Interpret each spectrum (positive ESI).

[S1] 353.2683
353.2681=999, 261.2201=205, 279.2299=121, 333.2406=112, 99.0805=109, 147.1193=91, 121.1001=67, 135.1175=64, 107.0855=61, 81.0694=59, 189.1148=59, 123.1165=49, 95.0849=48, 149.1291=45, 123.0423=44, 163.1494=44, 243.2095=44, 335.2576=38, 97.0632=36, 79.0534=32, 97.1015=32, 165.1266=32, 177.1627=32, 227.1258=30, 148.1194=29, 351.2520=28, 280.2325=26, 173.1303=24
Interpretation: Composition C21H37O4+; not identified further. Eluted at 7.5 min.

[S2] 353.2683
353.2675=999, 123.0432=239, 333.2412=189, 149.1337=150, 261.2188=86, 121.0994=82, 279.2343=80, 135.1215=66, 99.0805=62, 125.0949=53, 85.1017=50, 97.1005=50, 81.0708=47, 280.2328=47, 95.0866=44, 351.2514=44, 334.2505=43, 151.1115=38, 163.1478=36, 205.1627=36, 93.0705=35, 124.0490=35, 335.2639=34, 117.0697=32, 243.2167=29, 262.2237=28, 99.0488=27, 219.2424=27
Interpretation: Composition C21H37O4+; not identified further. Eluted at 7.5 min.

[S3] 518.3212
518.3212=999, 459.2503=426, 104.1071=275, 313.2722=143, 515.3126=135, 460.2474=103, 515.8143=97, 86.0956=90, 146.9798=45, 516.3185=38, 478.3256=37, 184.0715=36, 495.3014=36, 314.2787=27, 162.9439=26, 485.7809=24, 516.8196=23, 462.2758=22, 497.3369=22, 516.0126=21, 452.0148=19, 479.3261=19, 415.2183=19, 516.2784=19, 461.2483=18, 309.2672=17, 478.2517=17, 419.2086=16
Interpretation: Composition C24H50NNaO7P+; not identified further. A better scan would help confirm this. Eluted at 7.5 min.

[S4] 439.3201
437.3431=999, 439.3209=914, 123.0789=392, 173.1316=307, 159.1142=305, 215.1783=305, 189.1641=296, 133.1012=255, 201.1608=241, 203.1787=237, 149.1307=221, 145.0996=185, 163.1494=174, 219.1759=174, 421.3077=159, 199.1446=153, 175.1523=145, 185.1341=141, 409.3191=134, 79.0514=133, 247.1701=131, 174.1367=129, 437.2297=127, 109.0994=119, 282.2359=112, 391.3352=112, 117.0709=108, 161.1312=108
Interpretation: Composition C29H43O3+; not identified further. Eluted at 7.6 min.

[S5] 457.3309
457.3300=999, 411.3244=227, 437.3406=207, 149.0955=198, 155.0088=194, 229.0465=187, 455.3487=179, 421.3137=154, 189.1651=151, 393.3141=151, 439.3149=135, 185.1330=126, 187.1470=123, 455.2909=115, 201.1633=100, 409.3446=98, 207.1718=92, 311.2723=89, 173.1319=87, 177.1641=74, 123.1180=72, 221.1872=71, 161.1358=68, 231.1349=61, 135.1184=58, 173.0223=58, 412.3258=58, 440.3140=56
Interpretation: Composition C29H45O4+; not identified further. A better scan would help confirm this. Eluted at 7.6 min.

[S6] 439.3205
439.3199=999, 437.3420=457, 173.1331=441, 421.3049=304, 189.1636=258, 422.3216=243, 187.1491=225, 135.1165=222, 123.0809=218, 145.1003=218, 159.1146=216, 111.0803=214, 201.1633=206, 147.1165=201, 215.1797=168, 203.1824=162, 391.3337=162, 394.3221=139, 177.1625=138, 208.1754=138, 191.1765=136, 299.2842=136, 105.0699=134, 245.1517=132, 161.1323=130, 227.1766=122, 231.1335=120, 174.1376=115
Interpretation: Composition C29H43O3+; not identified further. Eluted at 7.6 min.

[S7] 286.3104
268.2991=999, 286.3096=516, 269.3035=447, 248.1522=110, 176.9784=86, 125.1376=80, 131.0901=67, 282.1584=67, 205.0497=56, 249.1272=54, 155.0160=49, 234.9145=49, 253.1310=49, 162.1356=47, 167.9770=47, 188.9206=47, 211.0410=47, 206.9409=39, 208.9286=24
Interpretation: Probably SPB 18:0;O, C18H39NO, as [M+H]+. Eluted at 7.6 min.
Fragment ions: 286.3096 precursor; 268.2991 C18H38N+ (H2O lost)

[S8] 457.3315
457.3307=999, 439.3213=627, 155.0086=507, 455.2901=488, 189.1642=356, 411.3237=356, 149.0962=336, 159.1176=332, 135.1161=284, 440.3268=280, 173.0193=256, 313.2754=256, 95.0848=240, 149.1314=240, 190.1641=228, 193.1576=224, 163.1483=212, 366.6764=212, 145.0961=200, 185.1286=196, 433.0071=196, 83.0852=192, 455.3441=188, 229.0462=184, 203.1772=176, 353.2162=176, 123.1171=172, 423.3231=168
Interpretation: Best ion formula, uncertain: C29H45O4+. Eluted at 7.6 min.

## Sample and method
Species: Mus musculus
Acquired on: maXis
Project: CalTech murine model autism study
Repository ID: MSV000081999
